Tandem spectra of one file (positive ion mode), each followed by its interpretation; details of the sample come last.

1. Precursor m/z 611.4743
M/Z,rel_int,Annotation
55.018,0.10,C3H3O+
55.052,0.30,C4H7+
57.070,0.22,C4H9+
71.085,0.71,C5H11+
81.067,0.14,
84.909,0.05,
85.065,0.08,C5H9O+
85.098,0.48,
87.045,0.20,C4H7O2+
89.060,1.00,C4H9O2+
98.059,0.13,
115.088,0.14,
116.070,0.30,
131.108,0.10,C7H15O2+
Identity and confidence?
Likely CCCCCCCCCCCCCCOCCOCCOCCOCCOCCOCCOCCOCCOCCO or a close isomer (C32H66O10, [M+H]+). Estimated probability 0.72. Observed at 1689 s.
Chance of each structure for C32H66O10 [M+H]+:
  CCCCCCCCCCCCCCOCCOCCOCCOCCOCCOCCOCCOCCOCCO: 72%
  something else: 28%

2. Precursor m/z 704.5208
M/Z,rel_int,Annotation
55.055,0.25,C4H7+
57.069,1.00,C4H9+
67.053,0.18,C5H7+
69.068,0.38,C5H9+
71.087,0.15,C5H11+
81.073,0.08,
83.086,0.96,C6H11+
85.101,0.19,C6H13+
95.087,0.51,C7H11+
97.105,0.53,
109.099,0.13,
121.091,0.15,
123.111,0.48,
135.106,0.20,
165.163,0.13,C12H21+
177.158,0.24,
233.233,0.08,
268.756,0.06,
282.285,0.17,
339.274,0.23,
563.481,0.23,
563.692,0.05,
What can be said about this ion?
Best ion formula, uncertain: C38H75NO8P+. Estimated probability 0.57. Observed at 1692 s.

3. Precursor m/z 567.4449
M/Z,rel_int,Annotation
57.069,0.99,C4H9+
59.048,0.26,C3H7O+
69.066,0.07,
71.086,1.00,C5H11+
72.062,0.06,
83.087,0.14,C6H11+
85.060,0.06,
85.102,0.40,C6H13+
89.060,0.25,C4H9O2+
Annotation?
Best ion formula, uncertain: C30H63O9+. Likely class: Organooxygen compounds. Estimated probability 0.81. Observed at 1693 s.

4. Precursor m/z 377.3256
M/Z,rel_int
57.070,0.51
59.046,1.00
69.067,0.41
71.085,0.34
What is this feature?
C21H45O5+; most likely C21H44O5 as [M+H]+. No structure assigned. Much of the strong signal is not assigned to this ion. Observed at 1697 s.

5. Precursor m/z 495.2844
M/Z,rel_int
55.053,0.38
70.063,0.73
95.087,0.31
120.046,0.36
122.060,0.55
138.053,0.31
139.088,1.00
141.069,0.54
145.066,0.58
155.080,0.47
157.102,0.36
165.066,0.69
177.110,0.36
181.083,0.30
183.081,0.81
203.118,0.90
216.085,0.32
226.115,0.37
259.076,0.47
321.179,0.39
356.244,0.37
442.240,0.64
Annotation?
By mass alone: 95.087 C7H11+, 70.063 C4H8N+, 55.053 C4H7+. No formula scored well. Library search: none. Observed at 1698 s.

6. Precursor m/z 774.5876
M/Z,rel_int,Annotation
57.071,0.64,C4H9+
59.051,1.00,C3H7O+
71.086,0.30,C5H11+
85.101,0.22,C6H13+
87.044,0.17,C4H7O2+
89.061,0.64,C4H9O2+
99.113,0.30,
113.073,0.13,
133.074,0.07,
184.071,0.18,
295.207,0.09,C21H27O+
391.235,0.26,
Annotation?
Best ion formula, uncertain: C39H84NO13+. Estimated probability 0.78. Observed at 1700 s.

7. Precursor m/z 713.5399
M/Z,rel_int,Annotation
57.069,0.66,C4H9+
59.050,1.00,C3H7O+
59.907,0.04,
71.086,0.23,C5H11+
83.081,0.13,
85.100,0.28,C6H13+
87.038,0.40,
89.058,0.82,
235.810,0.11,
316.066,0.05,
388.243,0.05,
573.721,0.14,
Annotation?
C37H77O12+; most likely C37H76O12 as [M+H]+. No structure assigned. Likely class: Organooxygen compounds. This scan alone may not settle the call. Estimated probability 0.81. Observed at 1704 s.
Chance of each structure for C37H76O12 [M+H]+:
  CCCCCCCCCCCCCCCOCCOCCOCCOCCOCCOCCOCCOCCOCCOCCOCCO: 30%
  something else: 70%

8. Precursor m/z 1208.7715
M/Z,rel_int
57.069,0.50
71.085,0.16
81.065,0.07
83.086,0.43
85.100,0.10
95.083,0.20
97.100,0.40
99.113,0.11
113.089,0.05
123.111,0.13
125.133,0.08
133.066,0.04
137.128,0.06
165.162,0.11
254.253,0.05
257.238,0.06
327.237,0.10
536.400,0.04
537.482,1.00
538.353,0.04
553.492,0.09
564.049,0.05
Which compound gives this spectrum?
By mass alone: 125.133 C9H17+, 97.100 C7H13+, 85.100 C6H13+, 83.086 C6H11+, 71.085 C5H11+, 57.069 C4H9+. No formula scored well. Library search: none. Observed at 1709 s.

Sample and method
Source: Streptomyces sp.
Instrument: 6530A Q-TOF LC/MS
Latitude and longitude as deposited: 26.59 N, 102.03 W
Study: Mexican Actinobacterial Isolates
Keywords: Streptomyces, Nocardia, Natural products
